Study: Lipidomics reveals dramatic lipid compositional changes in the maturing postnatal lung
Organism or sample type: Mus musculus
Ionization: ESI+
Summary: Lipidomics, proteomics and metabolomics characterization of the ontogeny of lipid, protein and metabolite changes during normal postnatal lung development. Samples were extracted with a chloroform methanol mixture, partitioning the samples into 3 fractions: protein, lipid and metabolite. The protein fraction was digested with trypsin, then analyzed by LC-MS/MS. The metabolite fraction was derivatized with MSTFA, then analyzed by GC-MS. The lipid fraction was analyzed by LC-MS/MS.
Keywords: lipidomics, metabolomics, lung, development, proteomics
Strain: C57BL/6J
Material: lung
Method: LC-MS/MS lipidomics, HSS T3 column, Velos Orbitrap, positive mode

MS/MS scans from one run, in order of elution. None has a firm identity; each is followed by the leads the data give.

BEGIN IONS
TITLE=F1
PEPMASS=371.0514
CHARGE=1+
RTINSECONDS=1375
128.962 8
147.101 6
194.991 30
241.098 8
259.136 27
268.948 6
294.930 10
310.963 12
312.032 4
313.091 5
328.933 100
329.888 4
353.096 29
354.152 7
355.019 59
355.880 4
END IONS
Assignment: Likely metal adduct ion. This scan alone may not settle the call.

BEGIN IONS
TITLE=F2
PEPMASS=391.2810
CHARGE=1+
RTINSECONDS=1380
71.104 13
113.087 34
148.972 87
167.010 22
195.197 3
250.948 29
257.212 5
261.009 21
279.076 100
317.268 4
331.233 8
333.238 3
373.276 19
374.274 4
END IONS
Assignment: Tentative composition C24H39O4+. Much of the strong signal is not assigned to this ion.

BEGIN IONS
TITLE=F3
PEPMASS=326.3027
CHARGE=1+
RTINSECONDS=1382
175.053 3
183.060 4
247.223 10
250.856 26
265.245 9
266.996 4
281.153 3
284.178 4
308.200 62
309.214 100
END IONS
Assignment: Tentative composition C20H40NO2+. Much of the strong signal is not assigned to this ion.

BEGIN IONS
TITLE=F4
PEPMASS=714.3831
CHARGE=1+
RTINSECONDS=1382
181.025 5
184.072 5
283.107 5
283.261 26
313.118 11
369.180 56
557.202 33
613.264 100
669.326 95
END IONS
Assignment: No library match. Candidate ion formulas, none certain: C36H62NO9P2+ 0.28. Mass differences fit C2H7N to 669.326.

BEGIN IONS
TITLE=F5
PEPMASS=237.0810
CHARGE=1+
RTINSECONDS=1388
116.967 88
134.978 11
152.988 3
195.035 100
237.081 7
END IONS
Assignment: Likely calcium adduct ion: CaC8H21O3S+.

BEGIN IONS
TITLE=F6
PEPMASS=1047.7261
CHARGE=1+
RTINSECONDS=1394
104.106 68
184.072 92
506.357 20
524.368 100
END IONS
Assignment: Composition C52H109N2O14P2+; not identified further. Likely class: Glycerophospholipids.
Fragment ions: 104.106 C5H14NO+; 184.072 C5H15NO4P+; 506.357 C26H53NO6P+

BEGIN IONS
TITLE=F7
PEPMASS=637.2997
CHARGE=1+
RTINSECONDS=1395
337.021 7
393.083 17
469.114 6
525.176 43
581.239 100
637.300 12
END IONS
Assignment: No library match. Candidate ion formulas, none certain: C28H46N4NaO11+ 0.12. Mass differences fit C4H8 to 581.239.

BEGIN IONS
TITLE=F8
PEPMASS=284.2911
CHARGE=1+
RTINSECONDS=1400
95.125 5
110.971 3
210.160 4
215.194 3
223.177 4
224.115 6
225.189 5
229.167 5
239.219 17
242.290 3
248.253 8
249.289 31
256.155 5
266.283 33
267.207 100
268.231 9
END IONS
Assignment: Tentative composition C18H38NO+. This scan alone may not settle the call. Much of the strong signal is not assigned to this ion.

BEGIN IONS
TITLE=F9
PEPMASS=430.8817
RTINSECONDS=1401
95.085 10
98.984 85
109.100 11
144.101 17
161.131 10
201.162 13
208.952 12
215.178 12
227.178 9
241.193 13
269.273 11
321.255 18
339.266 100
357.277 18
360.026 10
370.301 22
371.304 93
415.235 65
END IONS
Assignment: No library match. Formula: undetermined. Low-mass fragments fit 161.131 C12H17+, 144.101 C7H14NO2+, 109.100 C8H13+, 95.085 C7H11+.

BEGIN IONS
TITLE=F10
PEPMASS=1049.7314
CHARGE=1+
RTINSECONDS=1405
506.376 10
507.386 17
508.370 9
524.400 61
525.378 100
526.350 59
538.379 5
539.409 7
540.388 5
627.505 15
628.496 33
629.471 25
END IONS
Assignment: Tentative composition C52H109N2O14P2+. The selected precursor is its M+2 isotope peak.

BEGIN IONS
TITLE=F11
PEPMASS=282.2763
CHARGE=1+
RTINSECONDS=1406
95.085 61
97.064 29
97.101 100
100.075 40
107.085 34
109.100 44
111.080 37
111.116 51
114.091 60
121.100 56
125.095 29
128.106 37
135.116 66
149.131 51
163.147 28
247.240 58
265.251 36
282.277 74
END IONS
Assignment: A weak lead: FA 18:1 amide, C18H35NO, [M+H]+.
Fragment ions: 95.085 C7H11+ loss of C11H25NO; 97.064 C6H9O+ loss of C12H27N; 97.101 C7H13+ loss of C11H23NO; 100.075 C5H10NO+ loss of C13H26; 107.085 C8H11+ loss of C10H25NO; 109.100 C8H13+ loss of C10H23NO; 111.080 C7H11O+ loss of C11H25N; 111.116 C8H15+ loss of C10H21NO; 114.091 C6H12NO+ loss of C12H24; 121.100 C9H13+ loss of C9H23NO; 125.095 C8H13O+ loss of C10H23N; 128.106 C7H14NO+ loss of C11H22; 135.116 C10H15+ loss of C8H21NO; 149.131 C11H17+ loss of C7H19NO; 247.240 C18H31+ loss of H2O + NH3; 265.251 C18H33O+ loss of NH3; 282.277 precursor

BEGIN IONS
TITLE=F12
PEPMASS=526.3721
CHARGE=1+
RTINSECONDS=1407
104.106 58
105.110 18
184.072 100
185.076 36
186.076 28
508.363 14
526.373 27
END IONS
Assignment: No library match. Formula: undetermined. Mass differences fit H2O to 508.363. Low-mass fragments fit 104.106 C5H14NO+. Often a marker: 104.106 (choline); isomers are possible.

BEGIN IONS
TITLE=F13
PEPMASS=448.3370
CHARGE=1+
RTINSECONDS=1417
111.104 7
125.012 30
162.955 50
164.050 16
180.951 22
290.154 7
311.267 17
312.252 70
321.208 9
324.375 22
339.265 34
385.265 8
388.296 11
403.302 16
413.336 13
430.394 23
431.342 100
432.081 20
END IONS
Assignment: Tentative composition C27H46NO4+. This scan alone may not settle the call.

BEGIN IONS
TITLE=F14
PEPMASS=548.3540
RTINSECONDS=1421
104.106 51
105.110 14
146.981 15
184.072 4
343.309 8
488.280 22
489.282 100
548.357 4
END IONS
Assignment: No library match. Formula: undetermined. Mass differences fit C3H9N to 489.282. Low-mass fragments fit 104.106 C5H14NO+. Often a marker: 104.106 (choline); isomers are possible.

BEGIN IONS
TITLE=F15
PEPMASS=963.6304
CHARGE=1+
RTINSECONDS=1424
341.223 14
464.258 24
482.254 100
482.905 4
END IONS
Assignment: Tentative composition C46H97N2O14P2+. This scan alone may not settle the call.
Fragment ions: 482.254 C25H42NO4P2+

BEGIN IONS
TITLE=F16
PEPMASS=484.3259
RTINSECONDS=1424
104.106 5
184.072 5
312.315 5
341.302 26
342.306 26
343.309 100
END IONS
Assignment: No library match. Formula: undetermined. Mass differences fit C2H8NO4P to 343.309. Low-mass fragments fit 104.106 C5H14NO+.

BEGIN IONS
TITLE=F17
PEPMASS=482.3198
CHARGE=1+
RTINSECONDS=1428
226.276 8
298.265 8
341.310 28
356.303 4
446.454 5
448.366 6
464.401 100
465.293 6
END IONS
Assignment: Tentative composition C23H49NO7P+. Another ion of the same compound would help confirm this. Much of the strong signal is not assigned to this ion.

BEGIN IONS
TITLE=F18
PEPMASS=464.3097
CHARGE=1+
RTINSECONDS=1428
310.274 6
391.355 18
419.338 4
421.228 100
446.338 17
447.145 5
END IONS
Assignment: Composition C23H47NO6P+; not identified further. This scan alone may not settle the call. Much of the strong signal is not assigned to this ion.

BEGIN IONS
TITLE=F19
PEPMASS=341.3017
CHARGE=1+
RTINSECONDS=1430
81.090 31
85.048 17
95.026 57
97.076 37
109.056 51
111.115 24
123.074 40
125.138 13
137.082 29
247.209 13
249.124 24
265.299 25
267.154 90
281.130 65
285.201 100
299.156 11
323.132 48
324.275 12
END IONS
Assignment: Composition C21H41O3+; not identified further. This scan alone may not settle the call. Much of the strong signal is not assigned to this ion.

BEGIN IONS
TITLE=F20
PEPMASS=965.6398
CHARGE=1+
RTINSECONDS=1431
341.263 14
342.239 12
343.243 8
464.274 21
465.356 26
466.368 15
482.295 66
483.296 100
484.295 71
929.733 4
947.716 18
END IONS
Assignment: Tentative composition C46H97N2O14P2+. The selected precursor is its M+2 isotope peak.

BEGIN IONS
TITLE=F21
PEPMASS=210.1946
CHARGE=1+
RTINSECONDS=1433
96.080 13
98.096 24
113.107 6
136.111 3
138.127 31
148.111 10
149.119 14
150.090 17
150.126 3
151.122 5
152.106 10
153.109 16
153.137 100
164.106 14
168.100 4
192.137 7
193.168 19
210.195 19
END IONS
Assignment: Ion C12H24N3+, likely [M+H]+ of C12H23N3; structure open.
Fragment ions: 96.080 C6H10N+ loss of C6H14N2; 98.096 C6H12N+ loss of C6H12N2; 113.107 C6H13N2+ loss of C6H11N; 138.127 C9H16N+ loss of C3H8N2; 149.119 C10H15N+•; 151.122 C9H15N2+ loss of C3H9N; 153.137 C9H17N2+ loss of C3H7N; 193.168 C12H21N2+ loss of NH3; 210.195 precursor

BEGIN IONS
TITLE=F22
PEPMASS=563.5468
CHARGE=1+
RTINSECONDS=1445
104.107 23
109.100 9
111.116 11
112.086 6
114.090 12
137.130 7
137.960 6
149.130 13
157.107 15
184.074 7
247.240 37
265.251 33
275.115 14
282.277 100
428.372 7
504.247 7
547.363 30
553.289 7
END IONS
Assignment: Tentative composition C36H71N2O2+.
Fragment ions: 104.107 C5H14NO+; 109.100 C8H13+; 111.116 C8H15+; 114.090 C6H12NO+; 247.240 C18H31+; 265.251 C18H33O+; 282.277 C18H36NO+

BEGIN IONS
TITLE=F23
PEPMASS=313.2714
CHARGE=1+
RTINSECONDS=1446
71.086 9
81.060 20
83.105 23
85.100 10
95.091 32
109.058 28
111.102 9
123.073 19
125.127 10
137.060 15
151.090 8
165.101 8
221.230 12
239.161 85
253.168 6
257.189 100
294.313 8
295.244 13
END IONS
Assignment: Composition C19H37O3+; not identified further. This scan alone may not settle the call. Much of the strong signal is not assigned to this ion.

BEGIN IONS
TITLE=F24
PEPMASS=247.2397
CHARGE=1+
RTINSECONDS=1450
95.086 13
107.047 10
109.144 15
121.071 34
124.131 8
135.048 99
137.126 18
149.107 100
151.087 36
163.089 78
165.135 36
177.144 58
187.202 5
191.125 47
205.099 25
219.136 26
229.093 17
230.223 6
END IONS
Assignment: Composition C18H31+; not identified further. This scan alone may not settle the call. Much of the strong signal is not assigned to this ion.

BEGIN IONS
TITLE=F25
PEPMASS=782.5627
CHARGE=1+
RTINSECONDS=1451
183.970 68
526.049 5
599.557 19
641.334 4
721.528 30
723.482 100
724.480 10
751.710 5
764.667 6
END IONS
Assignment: Tentative composition C44H81NO8P+.
